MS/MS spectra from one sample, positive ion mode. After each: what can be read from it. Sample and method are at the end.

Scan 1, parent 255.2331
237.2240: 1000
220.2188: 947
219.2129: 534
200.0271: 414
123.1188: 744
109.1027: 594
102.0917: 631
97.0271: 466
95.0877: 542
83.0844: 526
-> Ion formula C16H31O2+; adduct and structure open. A better scan would help confirm this. Much of the strong signal is not assigned to this ion. Retention 611 s.

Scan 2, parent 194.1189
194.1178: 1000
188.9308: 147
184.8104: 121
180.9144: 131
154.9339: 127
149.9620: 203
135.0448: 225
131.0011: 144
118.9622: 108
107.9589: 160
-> Ion formula probably C11H16NO2+. A better scan would help confirm this. Much of the strong signal is not assigned to this ion. Retention 611 s.

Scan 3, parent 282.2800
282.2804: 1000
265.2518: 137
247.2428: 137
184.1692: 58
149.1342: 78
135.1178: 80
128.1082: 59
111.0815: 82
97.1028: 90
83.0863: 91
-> Likely the lipid FA 18:1 amide (C18H35NO, [M+H]+). Retention 613 s.

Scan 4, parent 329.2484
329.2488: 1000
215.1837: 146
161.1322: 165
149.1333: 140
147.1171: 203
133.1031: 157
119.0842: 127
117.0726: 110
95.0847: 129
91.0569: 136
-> Ion formula C22H33O2+; adduct and structure open. Retention 613 s.

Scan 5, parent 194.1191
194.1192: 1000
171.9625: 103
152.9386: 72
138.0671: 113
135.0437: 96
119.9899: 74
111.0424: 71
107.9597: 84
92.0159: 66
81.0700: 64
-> No confident match or formula. Retention 613 s.

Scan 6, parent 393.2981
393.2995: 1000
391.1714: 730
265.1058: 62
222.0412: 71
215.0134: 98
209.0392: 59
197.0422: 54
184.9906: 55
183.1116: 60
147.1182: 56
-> Ion formula probably C22H42NaO4+. This ion alone may not settle the call. Retention 614 s.

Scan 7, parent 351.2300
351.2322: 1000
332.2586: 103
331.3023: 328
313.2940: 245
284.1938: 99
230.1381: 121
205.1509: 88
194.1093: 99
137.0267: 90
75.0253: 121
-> Unknown. Retention 615 s.

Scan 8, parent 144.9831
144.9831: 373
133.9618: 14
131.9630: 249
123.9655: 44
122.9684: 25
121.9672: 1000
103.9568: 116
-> Ion formula probably C5H2N2NaS+. This spectrum alone may not be enough to confirm it. Much of the strong signal is not assigned to this ion. Retention 616 s.

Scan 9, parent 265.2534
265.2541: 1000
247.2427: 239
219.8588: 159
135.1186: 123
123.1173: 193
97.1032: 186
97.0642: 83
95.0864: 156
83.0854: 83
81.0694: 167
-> Likely the lipid FA 18:1 (C18H34O2, [M+H-H2O]+). Retention 616 s.

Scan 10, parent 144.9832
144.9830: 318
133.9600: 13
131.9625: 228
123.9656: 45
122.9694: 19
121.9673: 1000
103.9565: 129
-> Ion formula probably C5H2N2NaS+. This spectrum alone may not be enough to confirm it. Much of the strong signal is not assigned to this ion. Retention 617 s.

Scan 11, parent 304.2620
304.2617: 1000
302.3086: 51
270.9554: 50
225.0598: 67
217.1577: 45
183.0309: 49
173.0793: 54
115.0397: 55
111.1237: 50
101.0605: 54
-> Ion formula probably C18H35NNaO+. This ion alone may not settle the call. Retention 617 s.

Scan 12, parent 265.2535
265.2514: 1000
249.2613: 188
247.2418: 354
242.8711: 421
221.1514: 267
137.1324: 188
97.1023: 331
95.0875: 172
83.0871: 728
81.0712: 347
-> Ion formula C18H33O+; adduct and structure open. Much of the strong signal is not assigned to this ion. Retention 617 s.

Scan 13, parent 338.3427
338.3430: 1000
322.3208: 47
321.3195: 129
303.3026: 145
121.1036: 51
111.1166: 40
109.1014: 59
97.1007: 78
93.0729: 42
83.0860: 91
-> Ion formula C22H44NO+; adduct and structure open. Retention 618 s.

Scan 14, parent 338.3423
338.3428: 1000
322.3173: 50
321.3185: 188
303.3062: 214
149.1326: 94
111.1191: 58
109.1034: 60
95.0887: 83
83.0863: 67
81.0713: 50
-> Likely the lipid FA 22:1 amide (C22H43NO, [M+H]+). Retention 618 s.

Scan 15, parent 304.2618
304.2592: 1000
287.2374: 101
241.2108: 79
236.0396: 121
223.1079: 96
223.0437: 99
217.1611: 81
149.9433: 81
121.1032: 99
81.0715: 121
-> Ion formula C18H35NNaO+; adduct and structure open. This ion alone may not settle the call. Retention 618 s.

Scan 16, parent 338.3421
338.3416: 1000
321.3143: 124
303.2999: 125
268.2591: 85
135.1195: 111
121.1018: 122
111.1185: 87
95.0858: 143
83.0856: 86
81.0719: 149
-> Ion formula C22H44NO+; adduct and structure open. Retention 619 s.

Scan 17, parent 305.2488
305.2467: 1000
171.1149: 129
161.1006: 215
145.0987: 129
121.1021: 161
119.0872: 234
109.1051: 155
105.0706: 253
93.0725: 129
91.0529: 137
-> Ion formula C20H33O2+; adduct and structure open. Retention 619 s.

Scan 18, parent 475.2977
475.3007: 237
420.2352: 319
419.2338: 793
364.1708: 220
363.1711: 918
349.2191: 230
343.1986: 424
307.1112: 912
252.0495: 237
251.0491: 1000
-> Ion formula probably C28H44O4P+. Retention 620 s.

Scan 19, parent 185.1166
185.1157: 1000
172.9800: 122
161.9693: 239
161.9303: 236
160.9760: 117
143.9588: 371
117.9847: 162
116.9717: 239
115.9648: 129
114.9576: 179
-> Ion formula probably C10H17O3+. This spectrum alone may not be enough to confirm it. Much of the strong signal is not assigned to this ion. Retention 620 s.

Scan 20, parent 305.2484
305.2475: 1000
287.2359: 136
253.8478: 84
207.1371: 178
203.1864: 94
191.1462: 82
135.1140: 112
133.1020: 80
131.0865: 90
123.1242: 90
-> Ion formula C20H33O2+; adduct and structure open. Retention 622 s.

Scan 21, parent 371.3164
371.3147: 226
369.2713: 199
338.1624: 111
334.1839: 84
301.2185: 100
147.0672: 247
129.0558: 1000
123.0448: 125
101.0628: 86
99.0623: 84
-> Ion formula probably C22H43O4+. A better scan would help confirm this. Retention 623 s.

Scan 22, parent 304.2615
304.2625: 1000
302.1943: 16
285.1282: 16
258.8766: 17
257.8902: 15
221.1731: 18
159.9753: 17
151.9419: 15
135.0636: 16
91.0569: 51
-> Ion formula probably C18H35NNaO+. This ion alone may not settle the call. Retention 624 s.

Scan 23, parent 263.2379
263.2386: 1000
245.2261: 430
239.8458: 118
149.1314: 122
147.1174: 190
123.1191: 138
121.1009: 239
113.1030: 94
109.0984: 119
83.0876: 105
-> Neutral losses: H2O to 245.2261. Formula candidates: C18H31O+, score 0.75. If C18H31O+: fragments: 245.2261 C18H29+, 147.1174 C11H15+, 121.1009 C9H13+. Retention 624 s.

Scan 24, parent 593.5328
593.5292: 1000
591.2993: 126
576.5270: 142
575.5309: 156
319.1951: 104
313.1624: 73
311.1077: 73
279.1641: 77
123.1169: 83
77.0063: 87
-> Unknown. Retention 624 s.

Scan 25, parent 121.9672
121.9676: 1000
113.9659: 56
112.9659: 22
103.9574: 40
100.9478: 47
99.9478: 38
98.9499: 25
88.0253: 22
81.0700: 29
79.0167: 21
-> Likely inorganic or metal-containing ion. Estimated probability 0.65. Retention 625 s.

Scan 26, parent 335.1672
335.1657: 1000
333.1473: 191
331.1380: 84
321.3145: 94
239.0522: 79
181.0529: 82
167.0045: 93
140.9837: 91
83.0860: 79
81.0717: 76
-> Unassigned. Retention 625 s.

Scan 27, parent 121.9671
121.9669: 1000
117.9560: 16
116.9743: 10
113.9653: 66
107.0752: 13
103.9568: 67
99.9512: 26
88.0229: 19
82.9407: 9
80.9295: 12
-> Likely inorganic or metal-containing ion. Estimated probability 0.80. Retention 626 s.

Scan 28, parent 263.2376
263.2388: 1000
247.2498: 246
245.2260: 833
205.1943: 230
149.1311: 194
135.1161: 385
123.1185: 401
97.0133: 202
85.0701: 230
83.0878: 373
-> Neutral losses: H2O to 245.2260. Retention 626 s.

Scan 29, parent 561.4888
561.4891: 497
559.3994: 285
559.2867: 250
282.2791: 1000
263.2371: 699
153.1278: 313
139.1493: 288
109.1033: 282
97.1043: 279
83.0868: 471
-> Ion formula probably C36H65O4+. Much of the strong signal is not assigned to this ion. Retention 626 s.

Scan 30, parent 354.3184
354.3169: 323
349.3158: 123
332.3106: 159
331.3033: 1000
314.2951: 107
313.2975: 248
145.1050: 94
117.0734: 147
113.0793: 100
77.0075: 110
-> Unassigned. Retention 628 s.

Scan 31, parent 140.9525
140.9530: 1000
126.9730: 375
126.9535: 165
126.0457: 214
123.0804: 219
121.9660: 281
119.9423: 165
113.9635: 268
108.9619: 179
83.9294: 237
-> Likely inorganic or metal-containing ion. Estimated probability 0.65. Retention 628 s.

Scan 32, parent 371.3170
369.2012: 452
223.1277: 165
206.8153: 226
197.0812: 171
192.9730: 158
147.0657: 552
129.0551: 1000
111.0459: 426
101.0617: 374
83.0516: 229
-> Ion formula C22H43O4+; adduct and structure open. A better scan would help confirm this. Much of the strong signal is not assigned to this ion. Retention 629 s.

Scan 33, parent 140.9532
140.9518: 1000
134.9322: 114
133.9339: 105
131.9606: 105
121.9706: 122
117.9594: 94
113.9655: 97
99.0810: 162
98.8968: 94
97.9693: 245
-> Likely inorganic or metal-containing ion. Estimated probability 0.65. Retention 630 s.

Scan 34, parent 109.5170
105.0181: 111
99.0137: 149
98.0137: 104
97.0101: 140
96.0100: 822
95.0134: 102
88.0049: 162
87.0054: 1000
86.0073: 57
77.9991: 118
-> Unknown. Retention 631 s.

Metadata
Source: Mus musculus
Acquired on: maXis 4G
Preparation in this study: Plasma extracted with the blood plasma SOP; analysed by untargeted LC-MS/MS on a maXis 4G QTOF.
Group: germ-free mouse
Title: Nobel twin study blood plasma
MassIVE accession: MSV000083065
